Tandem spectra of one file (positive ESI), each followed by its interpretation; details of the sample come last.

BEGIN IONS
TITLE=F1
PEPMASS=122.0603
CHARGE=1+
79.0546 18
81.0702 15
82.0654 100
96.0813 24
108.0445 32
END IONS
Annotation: C7H8NO+; most likely C7H7NO as [M+H]+. No structure assigned. (p = 0.88). Elutes at 1.3 min.
Peaks: 79.0546 = C6H7+ (HNCO lost) | 108.0445 = C6H6NO+ (CH2 lost)

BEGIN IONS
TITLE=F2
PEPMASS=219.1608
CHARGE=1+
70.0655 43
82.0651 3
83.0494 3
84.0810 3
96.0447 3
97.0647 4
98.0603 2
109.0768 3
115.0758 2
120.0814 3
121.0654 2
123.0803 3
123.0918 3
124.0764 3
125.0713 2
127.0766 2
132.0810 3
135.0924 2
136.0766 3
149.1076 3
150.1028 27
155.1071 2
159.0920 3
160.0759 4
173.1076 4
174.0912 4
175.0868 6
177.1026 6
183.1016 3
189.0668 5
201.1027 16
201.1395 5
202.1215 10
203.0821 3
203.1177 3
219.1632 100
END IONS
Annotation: Low-mass fragments fit 173.1076 C11H13N2+, 159.0920 C10H11N2+, 150.1028 C8H12N3+, 149.1076 C9H13N2+, 135.0924 C8H11N2+, 132.0810 C9H10N+, 123.0918 C7H11N2+, 120.0814 C8H10N+, 115.0758 C6H11O2+, 109.0768 C6H9N2+, 84.0810 C5H10N+, 82.0651 C5H8N+, 70.0655 C4H8N+. Elutes at 2.1 min.

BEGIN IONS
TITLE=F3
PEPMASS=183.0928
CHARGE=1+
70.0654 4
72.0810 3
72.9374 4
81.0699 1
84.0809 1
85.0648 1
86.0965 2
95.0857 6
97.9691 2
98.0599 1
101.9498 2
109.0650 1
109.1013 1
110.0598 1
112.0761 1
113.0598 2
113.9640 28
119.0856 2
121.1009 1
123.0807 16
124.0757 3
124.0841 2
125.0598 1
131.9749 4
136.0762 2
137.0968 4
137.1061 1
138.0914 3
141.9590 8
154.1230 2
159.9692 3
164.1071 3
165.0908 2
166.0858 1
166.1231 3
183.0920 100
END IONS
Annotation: Low-mass fragments fit 119.0856 C9H11+, 95.0857 C7H11+. Elutes at 2.5 min.

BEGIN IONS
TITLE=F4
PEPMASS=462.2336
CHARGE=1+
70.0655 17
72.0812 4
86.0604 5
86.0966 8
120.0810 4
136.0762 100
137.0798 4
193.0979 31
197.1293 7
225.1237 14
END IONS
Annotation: Low-mass fragments fit 136.0762 C8H10NO+, 86.0966 C5H12N+, 70.0655 C4H8N+. Elutes at 2.6 min.

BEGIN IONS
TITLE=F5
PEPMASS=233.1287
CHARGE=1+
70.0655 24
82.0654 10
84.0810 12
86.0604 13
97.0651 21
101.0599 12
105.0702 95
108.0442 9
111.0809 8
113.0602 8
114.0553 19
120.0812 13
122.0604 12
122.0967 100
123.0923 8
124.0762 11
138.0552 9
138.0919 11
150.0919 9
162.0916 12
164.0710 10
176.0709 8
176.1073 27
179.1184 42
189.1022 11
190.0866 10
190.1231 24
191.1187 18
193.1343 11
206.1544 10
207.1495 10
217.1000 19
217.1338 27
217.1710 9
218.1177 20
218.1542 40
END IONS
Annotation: Tentative composition C13H17N2O2+. (p = 0.72). Elutes at 2.9 min.
Peaks: 70.0655 = C4H8N+ | 82.0654 = C5H8N+ | 84.0810 = C5H10N+ | 86.0604 = C4H8NO+ | 97.0651 = C6H9O+ | 101.0599 = C5H9O2+ | 105.0702 = C8H9+ | 108.0442 = C6H6NO+ | 111.0809 = C7H11O+ | 113.0602 = C6H9O2+ | 114.0553 = C5H8NO2+ | 120.0812 = C8H10N+ | 122.0604 = C7H8NO+ | 122.0967 = C8H12N+ | 123.0923 = C7H11N2+ | 124.0762 = C7H10NO+ | 138.0552 = C7H8NO2+ (C6H9N lost) | 138.0919 = C8H12NO+ (C5H5NO lost) | 150.0919 = C9H12NO+ (C4H5NO lost) | 162.0916 = C10H12NO+ (C3H5NO lost) | 164.0710 = C9H10NO2+ (C4H7N lost) | 176.0709 = C10H10NO2+ (C3H7N lost) | 176.1073 = C11H14NO+ (C2H3NO lost) | 179.1184 = C10H15N2O+ (C3H2O lost) | 189.1022 = C11H13N2O+ (C2H4O lost) | 190.0866 = C11H12NO2+ (C2H5N lost) | 190.1231 = C12H16NO+ (HNCO lost) | 191.1187 = C11H15N2O+ (C2H2O lost)

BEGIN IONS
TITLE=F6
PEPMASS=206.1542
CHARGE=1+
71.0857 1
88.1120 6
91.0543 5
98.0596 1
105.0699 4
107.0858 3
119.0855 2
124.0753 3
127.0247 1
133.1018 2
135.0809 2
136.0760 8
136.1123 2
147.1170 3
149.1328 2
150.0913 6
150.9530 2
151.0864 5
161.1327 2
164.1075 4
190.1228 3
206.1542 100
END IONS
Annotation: Tentative composition C13H20NO+. (p = 0.82). Elutes at 4.3 min.
Peaks: 71.0857 = C5H11+ | 88.1120 = C5H14N+ | 91.0543 = C7H7+ | 98.0596 = C5H8NO+ | 105.0699 = C8H9+ | 107.0858 = C8H11+ (C5H9NO lost) | 119.0855 = C9H11+ (C4H9NO lost) | 124.0753 = C7H10NO+ (C6H10 lost) | 133.1018 = C10H13+ (C3H7NO lost) | 135.0809 = C9H11O+ (C4H9N lost) | 136.0760 = C8H10NO+ (C5H10 lost) | 136.1123 = C9H14N+ (C4H6O lost) | 147.1170 = C11H15+ (C2H5NO lost) | 149.1328 = C11H17+ (C2H3NO lost) | 150.0913 = C9H12NO+ (C4H8 lost) | 161.1327 = C12H17+ (CH3NO lost) | 164.1075 = C10H14NO+ (C3H6 lost) | 190.1228 = C12H16NO+ (CH4 lost) | 206.1542 = precursor
Structure candidates for C13H19NO [M+H]+, most likely first: 2,2,4,6,7-pentamethyl-3H-1-benzofuran-5-amine, Cc1c(C)c2c(c(C)c1N)CC(C)(C)O2, p=0.04 | N-(2-methylbutyl)-2-phenylacetamide, CCC(C)CNC(=O)Cc1ccccc1, p=0.04 | 2-[4-(2-methylpropyl)phenyl]propanamide, CC(C)Cc1ccc(C(C)C(N)=O)cc1, p=0.03 | none of these, p=0.89

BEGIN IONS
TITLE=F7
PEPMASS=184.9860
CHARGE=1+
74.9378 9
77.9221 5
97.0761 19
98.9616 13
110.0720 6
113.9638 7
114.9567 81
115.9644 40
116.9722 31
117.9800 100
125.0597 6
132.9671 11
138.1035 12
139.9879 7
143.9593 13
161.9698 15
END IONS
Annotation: Likely inorganic or metal-containing ion. (p = 0.80). Elutes at 10.4 min.

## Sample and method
Sample origin: Homo sapiens
Mass spectrometer: Q Exactive
Method: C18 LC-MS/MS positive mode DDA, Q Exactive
Material: tooth crown (enamel and dentin)
Treatment: hydrogen peroxide bleaching
Title: phase 3 300 human teeth samples
Tags: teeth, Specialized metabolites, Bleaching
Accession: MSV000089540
